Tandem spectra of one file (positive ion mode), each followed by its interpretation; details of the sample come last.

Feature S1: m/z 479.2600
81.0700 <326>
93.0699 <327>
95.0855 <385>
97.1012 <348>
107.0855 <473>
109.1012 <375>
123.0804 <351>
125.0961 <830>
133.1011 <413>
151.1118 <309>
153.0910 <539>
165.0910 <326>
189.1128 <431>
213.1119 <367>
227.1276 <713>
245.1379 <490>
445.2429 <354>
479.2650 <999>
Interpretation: A weak lead: FA 12:2;O2, C12H20O4, [2M+Na]+. This ion alone may not settle the call. (p = 0.52). Retention 166 s.
Annotated peaks: 479.2650: C24H40NaO8+ precursor | 245.1379: C12H21O5+ | 227.1276: C12H19O4+ | 213.1119: C11H17O4+ | 189.1128: C9H17O4+ | 165.0910: C10H13O2+ | 153.0910: C9H13O2+ | 151.1118: C10H15O+ | 109.1012: C8H13+ | 107.0855: C8H11+ | 97.1012: C7H13+ | 95.0855: C7H11+ | 93.0699: C7H9+ | 81.0700: C6H9+

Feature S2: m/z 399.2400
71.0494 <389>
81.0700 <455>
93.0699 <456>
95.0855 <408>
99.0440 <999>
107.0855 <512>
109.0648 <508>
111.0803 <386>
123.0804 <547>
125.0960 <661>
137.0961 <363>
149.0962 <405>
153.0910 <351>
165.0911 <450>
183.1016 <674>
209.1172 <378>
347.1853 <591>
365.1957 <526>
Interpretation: Ion formula probably C21H35O7+. This scan alone may not settle the call. (p = 0.68). Retention 167 s.
Annotated peaks: 365.1957: C20H29O6+ (CH6O lost) | 347.1853: C20H27O5+ (CH8O2 lost) | 209.1172: C12H17O3+ | 183.1016: C10H15O3+ | 165.0911: C10H13O2+ | 153.0910: C9H13O2+ | 137.0961: C9H13O+ | 111.0803: C7H11O+ | 109.0648: C7H9O+ | 107.0855: C8H11+ | 99.0440: C5H7O2+ | 95.0855: C7H11+ | 93.0699: C7H9+ | 81.0700: C6H9+ | 71.0494: C4H7O+

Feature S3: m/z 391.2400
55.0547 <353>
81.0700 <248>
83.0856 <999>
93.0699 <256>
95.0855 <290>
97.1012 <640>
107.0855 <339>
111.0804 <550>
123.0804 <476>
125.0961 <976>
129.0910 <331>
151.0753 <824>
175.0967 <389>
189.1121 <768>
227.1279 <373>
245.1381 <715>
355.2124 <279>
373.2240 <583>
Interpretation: By mass alone: 107.0855 C8H11+, 97.1012 C7H13+, 95.0855 C7H11+, 93.0699 C7H9+, 83.0856 C6H11+, 81.0700 C6H9+, 55.0547 C4H7+. No confident formula. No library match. Retention 167 s.

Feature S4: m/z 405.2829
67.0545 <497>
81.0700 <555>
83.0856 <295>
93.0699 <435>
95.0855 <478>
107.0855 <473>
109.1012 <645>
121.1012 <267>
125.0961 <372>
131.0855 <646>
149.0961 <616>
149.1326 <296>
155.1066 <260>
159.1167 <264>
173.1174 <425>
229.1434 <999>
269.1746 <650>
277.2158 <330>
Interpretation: C21H41O7+; most likely C21H40O7 as [M+H]+. No structure assigned. (p = 0.80). Retention 168 s.
Annotated peaks: 277.2158: C18H29O2+ | 229.1434: C12H21O4+ | 173.1174: C9H17O3+ | 159.1167: C12H15+ | 155.1066: C9H15O2+ | 149.1326: C11H17+ | 131.0855: C10H11+ | 109.1012: C8H13+ | 107.0855: C8H11+ | 95.0855: C7H11+ | 93.0699: C7H9+ | 83.0856: C6H11+ | 81.0700: C6H9+ | 67.0545: C5H7+

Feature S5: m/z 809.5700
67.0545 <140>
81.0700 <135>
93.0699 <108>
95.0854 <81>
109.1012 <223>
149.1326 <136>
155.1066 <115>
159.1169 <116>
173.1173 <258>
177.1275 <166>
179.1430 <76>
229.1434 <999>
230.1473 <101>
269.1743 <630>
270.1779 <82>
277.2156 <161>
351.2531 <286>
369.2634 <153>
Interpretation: By mass alone: 159.1169 C12H15+, 149.1326 C11H17+, 109.1012 C8H13+, 95.0854 C7H11+, 93.0699 C7H9+, 81.0700 C6H9+, 67.0545 C5H7+. No confident formula. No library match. Retention 168 s.

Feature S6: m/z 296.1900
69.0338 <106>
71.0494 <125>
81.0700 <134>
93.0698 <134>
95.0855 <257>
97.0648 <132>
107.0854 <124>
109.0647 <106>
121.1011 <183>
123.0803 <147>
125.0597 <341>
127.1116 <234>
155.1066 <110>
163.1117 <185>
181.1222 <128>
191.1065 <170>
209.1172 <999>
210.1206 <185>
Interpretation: By mass alone: 107.0854 C8H11+, 95.0855 C7H11+, 93.0698 C7H9+, 81.0700 C6H9+. No confident formula. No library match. Retention 168 s.

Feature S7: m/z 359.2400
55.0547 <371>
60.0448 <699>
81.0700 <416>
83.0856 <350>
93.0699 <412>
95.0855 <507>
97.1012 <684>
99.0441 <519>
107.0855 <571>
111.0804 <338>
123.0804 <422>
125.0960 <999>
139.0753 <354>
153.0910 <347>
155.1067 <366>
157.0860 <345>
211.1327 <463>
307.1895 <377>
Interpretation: Ion formula probably C19H35O6+. (p = 0.74). Retention 169 s.
Annotated peaks: 307.1895: C18H27O4+ (CH8O2 lost) | 211.1327: C12H19O3+ | 157.0860: C8H13O3+ | 155.1067: C9H15O2+ | 153.0910: C9H13O2+ | 139.0753: C8H11O2+ | 111.0804: C7H11O+ | 107.0855: C8H11+ | 99.0441: C5H7O2+ | 97.1012: C7H13+ | 95.0855: C7H11+ | 93.0699: C7H9+ | 83.0856: C6H11+ | 81.0700: C6H9+ | 55.0547: C4H7+

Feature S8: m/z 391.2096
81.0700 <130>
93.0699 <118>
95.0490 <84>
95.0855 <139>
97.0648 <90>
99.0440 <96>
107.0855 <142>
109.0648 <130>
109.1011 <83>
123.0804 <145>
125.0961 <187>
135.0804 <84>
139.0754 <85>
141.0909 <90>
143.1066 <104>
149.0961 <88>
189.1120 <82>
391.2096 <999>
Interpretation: Ion formula probably C20H32NaO6+. This scan alone may not settle the call. (p = 0.70). Retention 169 s.
Annotated peaks: 391.2096: C20H32NaO6+ precursor | 189.1120: C9H17O4+ | 143.1066: C8H15O2+ | 141.0909: C8H13O2+ | 139.0754: C8H11O2+ | 109.1011: C8H13+ | 109.0648: C7H9O+ | 107.0855: C8H11+ | 99.0440: C5H7O2+ | 97.0648: C6H9O+ | 95.0855: C7H11+ | 95.0490: C6H7O+ | 93.0699: C7H9+ | 81.0700: C6H9+

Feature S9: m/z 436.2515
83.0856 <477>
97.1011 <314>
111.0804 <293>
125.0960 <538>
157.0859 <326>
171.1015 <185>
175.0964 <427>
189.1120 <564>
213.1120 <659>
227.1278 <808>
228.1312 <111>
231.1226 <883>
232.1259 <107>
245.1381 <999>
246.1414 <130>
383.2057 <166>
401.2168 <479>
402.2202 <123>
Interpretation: Ion formula probably C20H38NO9+. Retention 170 s.
Annotated peaks: 401.2168: C20H33O8+ (H2O + NH3 lost) | 383.2057: C20H31O7+ (2 H2O + NH3 lost) | 245.1381: C12H21O5+ | 231.1226: C11H19O5+ | 227.1278: C12H19O4+ | 213.1120: C11H17O4+ | 189.1120: C9H17O4+ | 175.0964: C8H15O4+ | 171.1015: C9H15O3+ | 157.0859: C8H13O3+ | 111.0804: C7H11O+ | 97.1011: C7H13+ | 83.0856: C6H11+

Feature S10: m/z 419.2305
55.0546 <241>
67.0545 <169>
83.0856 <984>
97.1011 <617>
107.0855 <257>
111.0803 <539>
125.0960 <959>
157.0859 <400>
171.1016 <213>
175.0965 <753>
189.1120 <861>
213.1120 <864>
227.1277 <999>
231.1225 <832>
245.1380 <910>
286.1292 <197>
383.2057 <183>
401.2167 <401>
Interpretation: Ion formula probably C20H35O9+. Retention 170 s.
Annotated peaks: 401.2167: C20H33O8+ (H2O lost) | 383.2057: C20H31O7+ (2 H2O lost) | 245.1380: C12H21O5+ | 231.1225: C11H19O5+ | 227.1277: C12H19O4+ | 213.1120: C11H17O4+ | 189.1120: C9H17O4+ | 175.0965: C8H15O4+ | 171.1016: C9H15O3+ | 157.0859: C8H13O3+ | 111.0803: C7H11O+ | 107.0855: C8H11+ | 97.1011: C7H13+ | 83.0856: C6H11+ | 67.0545: C5H7+ | 55.0546: C4H7+

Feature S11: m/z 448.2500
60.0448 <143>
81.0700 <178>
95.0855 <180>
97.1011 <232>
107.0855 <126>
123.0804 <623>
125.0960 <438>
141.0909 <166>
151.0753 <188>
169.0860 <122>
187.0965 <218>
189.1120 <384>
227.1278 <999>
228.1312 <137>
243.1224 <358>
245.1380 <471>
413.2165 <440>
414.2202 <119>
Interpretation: Ion formula probably C21H38NO9+. Retention 171 s.
Annotated peaks: 413.2165: C21H33O8+ (H2O + NH3 lost) | 245.1380: C12H21O5+ | 243.1224: C12H19O5+ | 227.1278: C12H19O4+ | 189.1120: C9H17O4+ | 187.0965: C9H15O4+ | 169.0860: C9H13O3+ | 151.0753: C9H11O2+ | 141.0909: C8H13O2+ | 107.0855: C8H11+ | 97.1011: C7H13+ | 95.0855: C7H11+ | 81.0700: C6H9+

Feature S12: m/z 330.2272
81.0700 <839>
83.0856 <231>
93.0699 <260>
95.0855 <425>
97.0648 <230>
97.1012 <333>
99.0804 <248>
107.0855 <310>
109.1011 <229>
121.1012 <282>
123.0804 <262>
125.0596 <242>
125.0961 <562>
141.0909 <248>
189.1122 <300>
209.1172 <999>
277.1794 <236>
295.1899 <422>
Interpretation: C17H32NO5+; most likely C17H28O5 as [M+NH4]+. No structure assigned. (p = 0.90). Retention 172 s.
Annotated peaks: 295.1899: C17H27O4+ (H2O + NH3 lost) | 277.1794: C17H25O3+ (2 H2O + NH3 lost) | 189.1122: C9H17O4+ | 141.0909: C8H13O2+ | 125.0596: C7H9O2+ | 109.1011: C8H13+ | 107.0855: C8H11+ | 99.0804: C6H11O+ | 97.1012: C7H13+ | 97.0648: C6H9O+ | 95.0855: C7H11+ | 93.0699: C7H9+ | 83.0856: C6H11+ | 81.0700: C6H9+

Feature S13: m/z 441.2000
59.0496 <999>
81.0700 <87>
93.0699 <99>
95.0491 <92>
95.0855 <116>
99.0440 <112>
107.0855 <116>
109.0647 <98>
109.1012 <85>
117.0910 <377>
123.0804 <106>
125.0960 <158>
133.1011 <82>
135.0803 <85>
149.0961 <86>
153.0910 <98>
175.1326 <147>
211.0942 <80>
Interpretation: By mass alone: 109.1012 C8H13+, 107.0855 C8H11+, 95.0855 C7H11+, 93.0699 C7H9+, 81.0700 C6H9+, 59.0496 C3H7O+. No confident formula. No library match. Retention 172 s.

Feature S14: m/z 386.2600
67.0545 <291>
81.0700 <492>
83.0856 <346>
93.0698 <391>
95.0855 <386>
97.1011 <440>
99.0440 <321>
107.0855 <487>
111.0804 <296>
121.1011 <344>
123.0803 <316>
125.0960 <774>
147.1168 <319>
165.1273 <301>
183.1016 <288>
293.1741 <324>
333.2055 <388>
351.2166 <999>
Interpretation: By mass alone: 147.1168 C11H15+, 107.0855 C8H11+, 97.1011 C7H13+, 95.0855 C7H11+, 93.0698 C7H9+, 83.0856 C6H11+, 81.0700 C6H9+, 67.0545 C5H7+. No confident formula. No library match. Retention 172 s.

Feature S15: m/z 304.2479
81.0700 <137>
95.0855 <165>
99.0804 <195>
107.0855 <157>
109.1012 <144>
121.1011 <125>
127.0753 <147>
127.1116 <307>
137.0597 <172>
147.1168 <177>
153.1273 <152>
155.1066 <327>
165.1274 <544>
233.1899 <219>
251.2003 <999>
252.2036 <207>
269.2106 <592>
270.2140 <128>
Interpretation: C16H34NO4+; most likely C16H30O4 as [M+NH4]+. No structure assigned. (p = 0.87). Retention 173 s.
Annotated peaks: 269.2106: C16H29O3+ (H2O + NH3 lost) | 251.2003: C16H27O2+ (2 H2O + NH3 lost) | 233.1899: C16H25O+ (H9NO3 lost) | 165.1274: C11H17O+ | 155.1066: C9H15O2+ | 153.1273: C10H17O+ | 147.1168: C11H15+ | 137.0597: C8H9O2+ | 127.1116: C8H15O+ | 127.0753: C7H11O2+ | 109.1012: C8H13+ | 107.0855: C8H11+ | 99.0804: C6H11O+ | 95.0855: C7H11+ | 81.0700: C6H9+

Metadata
Organism: Homo sapiens
Instrument: Q Exactive
Study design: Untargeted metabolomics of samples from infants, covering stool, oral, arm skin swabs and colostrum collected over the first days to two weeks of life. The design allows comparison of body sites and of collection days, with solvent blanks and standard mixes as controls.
Material: oral cavity swab
Time: day 6
Method: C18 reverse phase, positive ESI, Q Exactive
Extract: ethanol-water (9:1)
MassIVE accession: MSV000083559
